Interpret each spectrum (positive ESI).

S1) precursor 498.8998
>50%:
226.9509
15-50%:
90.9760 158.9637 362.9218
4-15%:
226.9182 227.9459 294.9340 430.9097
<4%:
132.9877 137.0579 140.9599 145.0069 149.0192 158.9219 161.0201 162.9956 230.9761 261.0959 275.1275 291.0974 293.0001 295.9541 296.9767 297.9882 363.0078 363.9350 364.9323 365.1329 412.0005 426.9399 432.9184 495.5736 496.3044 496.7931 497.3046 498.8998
Likely inorganic or metal-containing ion. Eluted at 10.6 min.

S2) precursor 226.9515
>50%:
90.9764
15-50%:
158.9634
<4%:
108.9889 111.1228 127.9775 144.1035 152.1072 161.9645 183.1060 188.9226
Likely inorganic or metal-containing ion. Eluted at 10.3 min.

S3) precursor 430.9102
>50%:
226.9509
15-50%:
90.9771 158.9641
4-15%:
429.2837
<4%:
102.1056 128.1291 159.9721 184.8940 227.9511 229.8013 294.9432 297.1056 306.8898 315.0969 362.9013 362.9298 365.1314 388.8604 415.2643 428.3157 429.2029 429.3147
Likely inorganic or metal-containing ion. Eluted at 10.3 min.

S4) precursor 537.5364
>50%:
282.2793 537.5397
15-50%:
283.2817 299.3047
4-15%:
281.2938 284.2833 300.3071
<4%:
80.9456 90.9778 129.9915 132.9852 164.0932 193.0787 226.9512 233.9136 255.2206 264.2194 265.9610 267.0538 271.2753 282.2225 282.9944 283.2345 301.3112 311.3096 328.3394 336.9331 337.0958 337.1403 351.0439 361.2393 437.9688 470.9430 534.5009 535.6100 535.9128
Candidate ion formulas, none certain: C34H69N2O2+ (52% of fragment height). Eluted at 10.4 min.

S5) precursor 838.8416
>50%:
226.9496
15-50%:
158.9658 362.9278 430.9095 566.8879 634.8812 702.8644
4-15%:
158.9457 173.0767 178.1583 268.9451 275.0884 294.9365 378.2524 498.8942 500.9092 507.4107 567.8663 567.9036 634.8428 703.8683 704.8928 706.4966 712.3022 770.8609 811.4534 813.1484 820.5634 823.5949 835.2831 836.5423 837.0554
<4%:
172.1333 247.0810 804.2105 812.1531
Likely salt cluster ion: C12H8O20F6Na11+. This scan alone may not settle the call. Eluted at 10.4 min.

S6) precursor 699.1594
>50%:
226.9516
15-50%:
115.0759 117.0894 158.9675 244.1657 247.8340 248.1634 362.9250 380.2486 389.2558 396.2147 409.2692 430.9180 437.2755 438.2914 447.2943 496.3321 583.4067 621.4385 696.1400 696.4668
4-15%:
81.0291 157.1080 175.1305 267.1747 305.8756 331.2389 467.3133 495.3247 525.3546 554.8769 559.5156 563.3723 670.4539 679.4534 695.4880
Small ions: 157.1080 C6H13N4O+, 115.0759 C6H11O2+. Eluted at 10.5 min.

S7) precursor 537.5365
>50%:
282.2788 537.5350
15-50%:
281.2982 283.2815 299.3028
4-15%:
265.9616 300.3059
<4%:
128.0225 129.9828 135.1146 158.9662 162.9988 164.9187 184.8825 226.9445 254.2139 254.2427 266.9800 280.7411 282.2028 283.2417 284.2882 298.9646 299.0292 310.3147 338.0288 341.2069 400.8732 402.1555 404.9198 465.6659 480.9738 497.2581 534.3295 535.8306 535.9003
Tentatively N-[2-(hexadecanoylamino)ethyl]hexadecanamide, CCCCCCCCCCCCCCCC(=O)NCCNC(=O)CCCCCCCCCCCCCCC or a related isomer (C34H68N2O2, [M+H]+). This scan alone may not settle the call. Eluted at 10.5 min.
Chance of each structure for C34H68N2O2 [M+H]+: N-[2-(hexadecanoylamino)ethyl]hexadecanamide, CCCCCCCCCCCCCCCC(=O)NCCNC(=O)CCCCCCCCCCCCCCC, p=0.70; not listed, p=0.30
Fragment ions: 282.2788 = C18H36NO+; 537.5350 = C34H69N2O2+ precursor

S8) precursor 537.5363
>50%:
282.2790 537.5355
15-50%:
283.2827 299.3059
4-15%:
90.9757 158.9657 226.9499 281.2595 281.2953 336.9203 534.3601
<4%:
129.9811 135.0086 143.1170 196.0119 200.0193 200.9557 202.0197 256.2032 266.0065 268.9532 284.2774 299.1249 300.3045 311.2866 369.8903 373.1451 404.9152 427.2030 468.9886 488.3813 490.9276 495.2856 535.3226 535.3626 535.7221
Tentatively N-[2-(hexadecanoylamino)ethyl]hexadecanamide, CCCCCCCCCCCCCCCC(=O)NCCNC(=O)CCCCCCCCCCCCCCC or a related isomer (C34H68N2O2, [M+H]+). This scan alone may not settle the call. Eluted at 10.4 min.
Chance of each structure for C34H68N2O2 [M+H]+: N-[2-(hexadecanoylamino)ethyl]hexadecanamide, CCCCCCCCCCCCCCCC(=O)NCCNC(=O)CCCCCCCCCCCCCCC, p=0.70; not listed, p=0.30
Fragment ions: 281.2595 = C17H33N2O+; 281.2953 = C18H37N2+; 282.2790 = C18H36NO+; 299.3059 = C18H39N2O+; 537.5355 = C34H69N2O2+ precursor

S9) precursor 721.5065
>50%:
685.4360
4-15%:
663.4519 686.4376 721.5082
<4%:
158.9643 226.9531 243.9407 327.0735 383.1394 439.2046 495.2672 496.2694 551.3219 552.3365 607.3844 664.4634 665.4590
Ion formula probably C44H70N2O4P+. This ion alone may not settle the call. Much of the strong signal is not assigned to this ion. Eluted at 10.3 min.

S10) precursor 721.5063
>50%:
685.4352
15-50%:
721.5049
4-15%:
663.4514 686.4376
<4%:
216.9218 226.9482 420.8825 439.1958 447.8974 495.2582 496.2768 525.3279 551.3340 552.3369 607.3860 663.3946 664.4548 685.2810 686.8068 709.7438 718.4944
Ion formula probably C44H70N2O4P+. This ion alone may not settle the call. Much of the strong signal is not assigned to this ion. Eluted at 10.3 min.

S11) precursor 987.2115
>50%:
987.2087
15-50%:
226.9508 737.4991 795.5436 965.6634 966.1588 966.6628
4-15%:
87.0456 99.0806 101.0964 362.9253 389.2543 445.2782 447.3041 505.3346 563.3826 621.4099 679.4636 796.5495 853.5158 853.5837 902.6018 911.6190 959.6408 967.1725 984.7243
Small ions: 101.0964 C6H13O+, 99.0806 C6H11O+. Eluted at 10.0 min.

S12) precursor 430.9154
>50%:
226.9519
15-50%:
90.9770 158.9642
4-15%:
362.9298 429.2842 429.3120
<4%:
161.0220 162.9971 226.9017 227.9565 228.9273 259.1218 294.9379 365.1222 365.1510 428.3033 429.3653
Likely inorganic or metal-containing ion. Eluted at 10.6 min.

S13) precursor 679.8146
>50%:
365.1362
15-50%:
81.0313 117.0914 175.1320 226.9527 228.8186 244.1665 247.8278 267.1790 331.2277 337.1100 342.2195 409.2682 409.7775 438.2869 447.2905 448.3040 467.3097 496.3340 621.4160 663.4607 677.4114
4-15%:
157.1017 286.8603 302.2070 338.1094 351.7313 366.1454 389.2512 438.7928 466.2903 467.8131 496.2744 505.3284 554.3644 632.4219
Small ions: 157.1017 C12H13+, 117.0914 C6H13O2+. Eluted at 10.3 min.

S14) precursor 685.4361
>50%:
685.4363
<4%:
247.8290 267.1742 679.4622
Ion formula probably C42H63NaO4P+. This ion alone may not settle the call. Eluted at 10.3 min.

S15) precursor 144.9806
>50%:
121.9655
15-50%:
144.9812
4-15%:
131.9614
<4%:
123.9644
Likely inorganic or metal-containing ion. Eluted at 10.1 min.

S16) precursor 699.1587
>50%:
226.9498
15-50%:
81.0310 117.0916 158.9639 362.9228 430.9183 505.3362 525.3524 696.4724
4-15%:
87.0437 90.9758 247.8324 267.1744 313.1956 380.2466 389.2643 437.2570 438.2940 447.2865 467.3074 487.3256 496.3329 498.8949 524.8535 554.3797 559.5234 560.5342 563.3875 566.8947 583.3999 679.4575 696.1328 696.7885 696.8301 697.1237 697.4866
Small ions: 117.0916 C6H13O2+, 87.0437 C4H7O2+. Eluted at 10.5 min.

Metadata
Organism: Homo sapiens
Mass spectrometer: maXis
Sample metadata: material: feces
Data set: Danone fermentation study
MassIVE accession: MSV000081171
